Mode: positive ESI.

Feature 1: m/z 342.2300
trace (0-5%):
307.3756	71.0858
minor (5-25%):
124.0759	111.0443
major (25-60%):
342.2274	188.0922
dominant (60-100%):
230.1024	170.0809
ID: By mass alone: 124.0759 C7H10NO+, 111.0443 C6H7O2+. Observed at 5.8 min.

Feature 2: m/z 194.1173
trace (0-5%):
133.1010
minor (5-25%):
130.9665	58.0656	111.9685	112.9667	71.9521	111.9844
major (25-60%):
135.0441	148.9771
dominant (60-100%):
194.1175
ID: Tentatively (4-carboxyphenyl)methyl-trimethylazanium, C[N+](C)(C)Cc1ccc(C(=O)O)cc1 (C11H16NO2, [M]+). Observed at 5.8 min.
Peak assignments: m/z 58.0656 C3H8N+ | m/z 133.1010 C10H13+ (loss of CH3NO2) | m/z 135.0441 C8H7O2+ (loss of C3H9N) | m/z 194.1175 C11H16NO2+ precursor
Ranked candidates for C11H16NO2 [M]+: (4-carboxyphenyl)methyl-trimethylazanium, C[N+](C)(C)Cc1ccc(C(=O)O)cc1: 0.53 | none of these: 0.47

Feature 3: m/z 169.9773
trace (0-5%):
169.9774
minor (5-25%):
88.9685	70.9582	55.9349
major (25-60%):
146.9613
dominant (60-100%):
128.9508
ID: Reads as inorganic or metal-containing ion. Observed at 5.8 min.

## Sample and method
Species: Mus musculus
Acquired on: Q Exactive
Preparation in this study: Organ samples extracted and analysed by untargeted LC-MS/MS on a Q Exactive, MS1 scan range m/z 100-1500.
Material: lung
Sex: female
Study: ABX 3D Mouse Plates 22-28
